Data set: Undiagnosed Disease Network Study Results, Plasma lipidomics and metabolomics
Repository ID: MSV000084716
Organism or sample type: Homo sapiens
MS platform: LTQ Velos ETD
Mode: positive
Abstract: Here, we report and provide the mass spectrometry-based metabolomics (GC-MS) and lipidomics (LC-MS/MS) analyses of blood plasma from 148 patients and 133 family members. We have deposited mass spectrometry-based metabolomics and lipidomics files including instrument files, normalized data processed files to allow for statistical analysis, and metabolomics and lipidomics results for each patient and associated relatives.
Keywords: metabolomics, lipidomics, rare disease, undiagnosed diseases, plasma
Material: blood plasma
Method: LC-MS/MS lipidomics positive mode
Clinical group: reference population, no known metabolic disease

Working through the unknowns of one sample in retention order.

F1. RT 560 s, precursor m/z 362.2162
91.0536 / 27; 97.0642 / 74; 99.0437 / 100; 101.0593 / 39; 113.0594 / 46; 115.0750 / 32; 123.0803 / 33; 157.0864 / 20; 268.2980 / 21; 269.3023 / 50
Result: Ion C17H32NO7+, likely [M+NH4]+ of C17H28O7; structure open.
Annotated peaks: m/z 157.0864 C8H13O3+ | m/z 123.0803 C8H11O+ | m/z 115.0750 C6H11O2+ | m/z 113.0594 C6H9O2+ | m/z 101.0593 C5H9O2+ | m/z 99.0437 C5H7O2+ | m/z 97.0642 C6H9O+ | m/z 91.0536 C7H7+

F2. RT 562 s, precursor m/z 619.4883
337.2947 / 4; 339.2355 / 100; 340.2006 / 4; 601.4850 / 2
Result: Best ion formula, uncertain: C36H68NaO6+. This scan alone may not settle the call.

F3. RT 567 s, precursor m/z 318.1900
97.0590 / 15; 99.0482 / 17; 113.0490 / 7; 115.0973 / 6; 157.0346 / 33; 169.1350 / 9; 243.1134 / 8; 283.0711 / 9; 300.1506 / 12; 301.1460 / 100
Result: Ion formula C15H28NO6+; adduct and structure open. This scan alone may not settle the call. Some main peaks are unassigned, so the spectrum may be mixed.

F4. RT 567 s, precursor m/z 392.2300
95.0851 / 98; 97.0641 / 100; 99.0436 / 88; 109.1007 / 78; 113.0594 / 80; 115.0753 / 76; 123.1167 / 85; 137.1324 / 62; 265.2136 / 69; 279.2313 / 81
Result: Low-mass fragments fit 137.1324 C10H17+, 123.1167 C9H15+, 115.0753 C6H11O2+, 113.0594 C6H9O2+, 109.1007 C8H13+, 99.0436 C5H7O2+, 95.0851 C7H11+.

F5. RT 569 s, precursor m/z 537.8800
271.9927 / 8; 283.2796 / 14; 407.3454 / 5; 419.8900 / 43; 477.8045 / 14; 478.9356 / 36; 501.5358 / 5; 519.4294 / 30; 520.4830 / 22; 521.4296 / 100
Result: Reads as inorganic or metal-containing ion. This scan alone may not settle the call.

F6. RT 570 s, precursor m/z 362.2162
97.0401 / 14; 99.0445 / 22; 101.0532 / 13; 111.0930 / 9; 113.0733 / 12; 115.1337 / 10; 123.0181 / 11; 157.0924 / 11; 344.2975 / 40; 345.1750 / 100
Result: Ion formula C17H32NO7+; adduct and structure open. This scan alone may not settle the call.

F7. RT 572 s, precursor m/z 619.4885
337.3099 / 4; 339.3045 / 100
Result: Best ion formula, uncertain: C36H68NaO6+.
Annotated peaks: m/z 339.3045 C25H39+

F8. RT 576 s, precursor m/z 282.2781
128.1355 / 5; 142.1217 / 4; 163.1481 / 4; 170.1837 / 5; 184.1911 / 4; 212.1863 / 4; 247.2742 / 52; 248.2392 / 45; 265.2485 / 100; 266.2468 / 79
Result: Best ion formula, uncertain: C18H36NO+.
